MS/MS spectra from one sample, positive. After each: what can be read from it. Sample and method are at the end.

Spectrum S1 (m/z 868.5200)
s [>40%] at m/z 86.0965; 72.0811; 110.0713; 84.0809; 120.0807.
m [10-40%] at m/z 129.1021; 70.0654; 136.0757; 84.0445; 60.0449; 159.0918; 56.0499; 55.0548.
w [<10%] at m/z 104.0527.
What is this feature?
Low-mass fragments fit 159.0918 C10H11N2+, 136.0757 C8H10NO+, 129.1021 C6H13N2O+, 120.0807 C8H10N+, 110.0713 C5H8N3+, 86.0965 C5H12N+, 84.0809 C5H10N+, 84.0445 C4H6NO+, 72.0811 C4H10N+, 70.0654 C4H8N+, 60.0449 C2H6NO+, 56.0499 C3H6N+. Possible markers: 136.0757 (tyrosine immonium), 120.0807 (phenylalanine immonium), 110.0713 (histidine immonium). RT = 328 s

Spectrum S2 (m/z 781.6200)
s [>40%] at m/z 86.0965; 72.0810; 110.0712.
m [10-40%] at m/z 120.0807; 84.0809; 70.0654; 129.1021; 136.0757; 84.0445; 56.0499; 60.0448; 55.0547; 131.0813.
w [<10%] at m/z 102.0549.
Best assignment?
Low-mass fragments fit 136.0757 C8H10NO+, 131.0813 C5H11N2O2+, 129.1021 C6H13N2O+, 120.0807 C8H10N+, 110.0712 C5H8N3+, 102.0549 C4H8NO2+, 86.0965 C5H12N+, 84.0809 C5H10N+, 84.0445 C4H6NO+, 72.0810 C4H10N+, 70.0654 C4H8N+, 60.0448 C2H6NO+, 56.0499 C3H6N+, 55.0547 C4H7+. Possible markers: 136.0757 (tyrosine immonium), 120.0807 (phenylalanine immonium), 110.0712 (histidine immonium). RT = 328 s

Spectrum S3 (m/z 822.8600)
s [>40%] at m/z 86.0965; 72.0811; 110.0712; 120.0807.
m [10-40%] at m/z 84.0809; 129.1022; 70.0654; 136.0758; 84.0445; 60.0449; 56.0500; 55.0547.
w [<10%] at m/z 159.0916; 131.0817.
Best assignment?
Low-mass fragments fit 159.0916 C10H11N2+, 136.0758 C8H10NO+, 131.0817 C5H11N2O2+, 129.1022 C6H13N2O+, 120.0807 C8H10N+, 110.0712 C5H8N3+, 86.0965 C5H12N+, 84.0809 C5H10N+, 84.0445 C4H6NO+, 72.0811 C4H10N+, 70.0654 C4H8N+, 60.0449 C2H6NO+, 55.0547 C4H7+. Possible markers: 136.0758 (tyrosine immonium), 120.0807 (phenylalanine immonium), 110.0712 (histidine immonium). RT = 328 s

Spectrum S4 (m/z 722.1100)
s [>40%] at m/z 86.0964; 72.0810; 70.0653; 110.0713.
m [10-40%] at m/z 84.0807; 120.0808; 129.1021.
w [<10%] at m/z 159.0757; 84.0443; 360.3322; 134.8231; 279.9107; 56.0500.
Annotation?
Low-mass fragments fit 129.1021 C6H13N2O+, 120.0808 C8H10N+, 110.0713 C5H8N3+, 86.0964 C5H12N+, 84.0807 C5H10N+, 84.0443 C4H6NO+, 72.0810 C4H10N+, 70.0653 C4H8N+, 56.0500 C3H6N+. Possible markers: 120.0808 (phenylalanine immonium), 110.0713 (histidine immonium), 86.0964 (leucine or isoleucine immonium). RT = 330 s

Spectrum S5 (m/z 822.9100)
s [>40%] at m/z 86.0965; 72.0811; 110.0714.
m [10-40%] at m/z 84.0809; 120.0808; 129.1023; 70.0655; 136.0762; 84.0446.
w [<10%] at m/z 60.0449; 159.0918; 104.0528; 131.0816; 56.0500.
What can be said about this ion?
Low-mass fragments fit 159.0918 C10H11N2+, 136.0762 C8H10NO+, 131.0816 C5H11N2O2+, 129.1023 C6H13N2O+, 120.0808 C8H10N+, 110.0714 C5H8N3+, 86.0965 C5H12N+, 84.0809 C5H10N+, 84.0446 C4H6NO+, 72.0811 C4H10N+, 70.0655 C4H8N+, 60.0449 C2H6NO+, 56.0500 C3H6N+. Possible markers: 136.0762 (tyrosine immonium), 120.0808 (phenylalanine immonium), 110.0714 (histidine immonium). RT = 349 s

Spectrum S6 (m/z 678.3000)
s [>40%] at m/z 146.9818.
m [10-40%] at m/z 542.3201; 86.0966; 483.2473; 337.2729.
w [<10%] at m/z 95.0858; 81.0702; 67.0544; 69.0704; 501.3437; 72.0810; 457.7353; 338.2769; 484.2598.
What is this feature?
Low-mass fragments fit 95.0858 C7H11+, 86.0966 C5H12N+, 81.0702 C6H9+. Possible markers: 86.0966 (leucine or isoleucine immonium). Tentative formulas, best first: C32H50NNaO11P+ (82% of fragment height). RT = 355 s

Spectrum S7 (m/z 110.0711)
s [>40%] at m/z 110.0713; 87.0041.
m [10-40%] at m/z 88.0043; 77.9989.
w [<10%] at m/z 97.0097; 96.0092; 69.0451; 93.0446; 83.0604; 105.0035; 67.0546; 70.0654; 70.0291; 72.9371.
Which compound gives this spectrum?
Best ion formula, uncertain: C5H8N3+. This spectrum alone may not be enough to confirm it. Some main peaks are unassigned, so the spectrum may be mixed. RT = 365 s

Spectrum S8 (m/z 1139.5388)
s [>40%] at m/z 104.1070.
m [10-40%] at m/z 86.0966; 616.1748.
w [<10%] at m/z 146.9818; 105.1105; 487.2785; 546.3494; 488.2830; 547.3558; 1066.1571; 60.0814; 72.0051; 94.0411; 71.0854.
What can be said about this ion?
Low-mass fragments fit 104.1070 C5H14NO+, 86.0966 C5H12N+. Possible markers: 104.1070 (choline), 86.0966 (leucine or isoleucine immonium). RT = 411 s

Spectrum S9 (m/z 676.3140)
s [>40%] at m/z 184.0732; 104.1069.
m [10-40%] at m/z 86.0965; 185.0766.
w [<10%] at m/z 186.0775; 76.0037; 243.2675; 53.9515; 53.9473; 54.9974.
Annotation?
Low-mass fragments fit 104.1069 C5H14NO+, 86.0965 C5H12N+. Possible markers: 104.1069 (choline). RT = 414 s

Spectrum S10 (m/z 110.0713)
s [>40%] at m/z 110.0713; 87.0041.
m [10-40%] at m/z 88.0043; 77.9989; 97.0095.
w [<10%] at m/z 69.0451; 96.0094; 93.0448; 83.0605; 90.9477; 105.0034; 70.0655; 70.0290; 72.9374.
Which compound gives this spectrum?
Best ion formula, uncertain: C5H8N3+. This spectrum alone may not be enough to confirm it. Some main peaks are unassigned, so the spectrum may be mixed. RT = 428 s

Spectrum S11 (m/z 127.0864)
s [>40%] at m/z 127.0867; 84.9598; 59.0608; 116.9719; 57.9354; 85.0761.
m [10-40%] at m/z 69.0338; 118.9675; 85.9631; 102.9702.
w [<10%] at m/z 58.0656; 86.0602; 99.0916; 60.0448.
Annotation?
Best ion formula, uncertain: C6H11N2O+. This spectrum alone may not be enough to confirm it. RT = 450 s

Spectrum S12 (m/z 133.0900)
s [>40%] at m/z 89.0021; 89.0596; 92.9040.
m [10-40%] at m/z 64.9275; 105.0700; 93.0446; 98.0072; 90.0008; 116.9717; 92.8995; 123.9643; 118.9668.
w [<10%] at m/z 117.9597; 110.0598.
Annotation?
Low-mass fragments fit 105.0700 C8H9+. RT = 470 s

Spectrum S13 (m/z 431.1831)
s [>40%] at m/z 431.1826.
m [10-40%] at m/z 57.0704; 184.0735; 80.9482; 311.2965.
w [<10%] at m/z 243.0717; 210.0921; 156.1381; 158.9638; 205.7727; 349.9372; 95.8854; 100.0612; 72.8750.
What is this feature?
Low-mass fragments fit 156.1381 C9H18NO+, 57.0704 C4H9+. RT = 491 s

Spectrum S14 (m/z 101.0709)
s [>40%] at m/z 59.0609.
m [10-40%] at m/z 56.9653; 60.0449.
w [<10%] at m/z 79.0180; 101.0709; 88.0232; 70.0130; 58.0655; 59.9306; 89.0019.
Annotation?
Likely formula C4H8N2O ([M+H]+, ion C4H9N2O+). RT = 492 s.
Structure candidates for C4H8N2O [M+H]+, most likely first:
N-(1-aminoethenyl)acetamide, C=C(N)NC(C)=O 0.19
N-(methyliminomethyl)acetamide, CN=CNC(C)=O 0.07
something else 0.74
Peaks:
59.0609 C2H7N2+ loss of C2H2O
60.0449 C2H6NO+ loss of C2H3N
101.0709 precursor

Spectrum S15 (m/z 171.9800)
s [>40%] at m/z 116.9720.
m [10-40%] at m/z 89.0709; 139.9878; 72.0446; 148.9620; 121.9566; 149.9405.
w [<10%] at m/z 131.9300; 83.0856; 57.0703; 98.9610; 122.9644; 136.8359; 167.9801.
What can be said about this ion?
No confident match or formula. RT = 583 s

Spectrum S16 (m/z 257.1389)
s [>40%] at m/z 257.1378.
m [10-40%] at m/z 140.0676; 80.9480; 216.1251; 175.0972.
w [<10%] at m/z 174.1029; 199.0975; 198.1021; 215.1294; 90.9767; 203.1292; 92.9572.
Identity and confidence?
Neutral losses: C2H2O to 215.1294. Low-mass fragments fit 174.1029 C10H12N3+. RT = 705 s

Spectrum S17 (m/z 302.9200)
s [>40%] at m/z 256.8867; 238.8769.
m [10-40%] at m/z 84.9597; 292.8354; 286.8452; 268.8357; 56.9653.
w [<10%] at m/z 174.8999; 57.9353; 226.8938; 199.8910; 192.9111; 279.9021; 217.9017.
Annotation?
Likely inorganic or metal-containing ion. RT = 715 s

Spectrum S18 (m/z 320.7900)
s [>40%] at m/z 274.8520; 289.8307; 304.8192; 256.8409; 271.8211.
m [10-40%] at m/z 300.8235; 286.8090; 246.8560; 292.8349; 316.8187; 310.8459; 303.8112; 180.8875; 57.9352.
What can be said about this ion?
Likely inorganic or metal-containing ion. RT = 718 s

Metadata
Sample origin: Mus musculus
MS platform: Q Exactive
Preparation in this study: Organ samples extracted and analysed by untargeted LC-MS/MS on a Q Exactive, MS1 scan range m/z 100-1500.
Sex: female
Data set: ABX 3D Mouse Plates 22-28
